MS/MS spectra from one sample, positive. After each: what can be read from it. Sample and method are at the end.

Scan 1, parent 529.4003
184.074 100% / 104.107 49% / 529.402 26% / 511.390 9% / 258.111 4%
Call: Candidate ion formulas, none certain: C32H53N2O4+ 0.89. If right, neutral C32H52N2O4, [M+H]+. Assuming C32H53N2O4+: fragments: 511.390 C32H51N2O3+, 104.107 C5H14NO+. RT = 8.3 min

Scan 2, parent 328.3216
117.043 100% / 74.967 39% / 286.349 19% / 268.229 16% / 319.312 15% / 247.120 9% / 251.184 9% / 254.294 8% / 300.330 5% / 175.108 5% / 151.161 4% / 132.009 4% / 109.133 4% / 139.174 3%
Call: Ion formula C20H42NO2+; adduct and structure open. Much of the strong signal is not assigned to this ion. RT = 8.3 min

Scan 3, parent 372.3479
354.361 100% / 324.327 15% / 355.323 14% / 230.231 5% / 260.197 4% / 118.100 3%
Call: Best ion formula, uncertain: C22H46NO3+. Much of the strong signal is not assigned to this ion. RT = 8.4 min

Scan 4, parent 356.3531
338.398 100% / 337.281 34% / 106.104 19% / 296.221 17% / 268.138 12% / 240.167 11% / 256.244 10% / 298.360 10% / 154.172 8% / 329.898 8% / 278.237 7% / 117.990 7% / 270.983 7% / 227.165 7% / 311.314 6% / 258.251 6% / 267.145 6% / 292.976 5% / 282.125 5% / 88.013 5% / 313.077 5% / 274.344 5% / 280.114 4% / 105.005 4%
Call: Best ion formula, uncertain: C22H46NO2+. Much of the strong signal is not assigned to this ion. RT = 8.4 min

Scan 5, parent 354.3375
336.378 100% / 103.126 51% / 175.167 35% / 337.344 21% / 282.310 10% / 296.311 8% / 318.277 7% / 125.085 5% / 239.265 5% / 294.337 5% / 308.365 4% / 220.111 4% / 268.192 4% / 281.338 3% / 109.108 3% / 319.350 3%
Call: Best ion formula, uncertain: C22H44NO2+. A better scan would help confirm this. Much of the strong signal is not assigned to this ion. RT = 8.5 min

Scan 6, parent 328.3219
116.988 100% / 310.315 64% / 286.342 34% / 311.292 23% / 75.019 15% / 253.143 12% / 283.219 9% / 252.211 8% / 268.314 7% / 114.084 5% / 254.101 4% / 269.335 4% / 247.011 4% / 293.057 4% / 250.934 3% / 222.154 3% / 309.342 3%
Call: Ion formula C20H42NO2+; adduct and structure open. Much of the strong signal is not assigned to this ion. RT = 8.5 min

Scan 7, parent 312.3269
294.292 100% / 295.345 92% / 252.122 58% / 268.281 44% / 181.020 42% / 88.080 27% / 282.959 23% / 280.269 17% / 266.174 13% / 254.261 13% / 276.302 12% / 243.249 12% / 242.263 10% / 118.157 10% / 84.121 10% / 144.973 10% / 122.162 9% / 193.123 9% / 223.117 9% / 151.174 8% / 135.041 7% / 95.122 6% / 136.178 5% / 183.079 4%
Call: Best ion formula, uncertain: C20H42NO+. Much of the strong signal is not assigned to this ion. RT = 8.5 min

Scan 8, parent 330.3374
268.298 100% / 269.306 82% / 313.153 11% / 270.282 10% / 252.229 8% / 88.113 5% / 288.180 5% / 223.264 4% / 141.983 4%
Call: Ion formula C20H44NO2+; adduct and structure open. RT = 8.6 min

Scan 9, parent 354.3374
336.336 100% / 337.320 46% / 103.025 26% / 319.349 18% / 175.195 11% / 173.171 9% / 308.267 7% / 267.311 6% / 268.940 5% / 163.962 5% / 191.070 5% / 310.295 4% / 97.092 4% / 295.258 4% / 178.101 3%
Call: Best ion formula, uncertain: C22H44NO2+. Much of the strong signal is not assigned to this ion. RT = 8.6 min

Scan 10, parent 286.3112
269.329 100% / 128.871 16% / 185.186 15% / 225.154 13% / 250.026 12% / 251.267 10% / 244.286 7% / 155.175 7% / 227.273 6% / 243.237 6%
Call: Best ion formula, uncertain: C18H40NO+. A better scan would help confirm this. Much of the strong signal is not assigned to this ion. RT = 8.7 min

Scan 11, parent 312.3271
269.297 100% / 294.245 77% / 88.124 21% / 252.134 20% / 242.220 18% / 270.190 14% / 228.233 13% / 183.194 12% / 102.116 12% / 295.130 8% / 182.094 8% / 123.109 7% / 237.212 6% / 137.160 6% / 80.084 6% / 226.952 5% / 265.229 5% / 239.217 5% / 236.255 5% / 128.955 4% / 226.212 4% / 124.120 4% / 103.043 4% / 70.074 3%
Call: Best ion formula, uncertain: C20H42NO+. A better scan would help confirm this. Much of the strong signal is not assigned to this ion. RT = 8.7 min

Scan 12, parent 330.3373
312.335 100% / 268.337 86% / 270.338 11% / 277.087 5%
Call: Ion formula C20H44NO2+; adduct and structure open. Much of the strong signal is not assigned to this ion. RT = 8.8 min

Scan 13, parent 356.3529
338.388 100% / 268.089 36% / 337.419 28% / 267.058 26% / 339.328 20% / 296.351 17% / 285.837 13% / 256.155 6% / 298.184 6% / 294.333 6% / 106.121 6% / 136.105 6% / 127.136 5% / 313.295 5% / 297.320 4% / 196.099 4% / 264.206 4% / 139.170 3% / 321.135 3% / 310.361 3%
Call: Best ion formula, uncertain: C22H46NO2+. Much of the strong signal is not assigned to this ion. RT = 8.8 min

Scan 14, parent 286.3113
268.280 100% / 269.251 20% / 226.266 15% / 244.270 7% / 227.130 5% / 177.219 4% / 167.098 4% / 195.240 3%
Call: Best ion formula, uncertain: C18H40NO+. A better scan would help confirm this. Much of the strong signal is not assigned to this ion. RT = 8.9 min

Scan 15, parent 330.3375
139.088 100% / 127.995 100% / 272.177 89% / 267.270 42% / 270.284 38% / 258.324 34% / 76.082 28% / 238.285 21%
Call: Ion formula C20H44NO2+; adduct and structure open. Much of the strong signal is not assigned to this ion. RT = 8.9 min

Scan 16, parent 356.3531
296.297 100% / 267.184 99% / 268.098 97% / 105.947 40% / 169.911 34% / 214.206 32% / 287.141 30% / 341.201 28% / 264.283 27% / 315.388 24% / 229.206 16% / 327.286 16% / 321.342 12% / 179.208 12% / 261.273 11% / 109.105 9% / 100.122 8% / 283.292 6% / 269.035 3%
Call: Best ion formula, uncertain: C22H46NO2+. Much of the strong signal is not assigned to this ion. RT = 8.9 min

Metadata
Source: Homo sapiens
Acquired on: LTQ Orbitrap Velos
Time: 48 h
Treatment: viral protein NSP1 plasmid
Material: cells
Strain: HEK293T
Dataset: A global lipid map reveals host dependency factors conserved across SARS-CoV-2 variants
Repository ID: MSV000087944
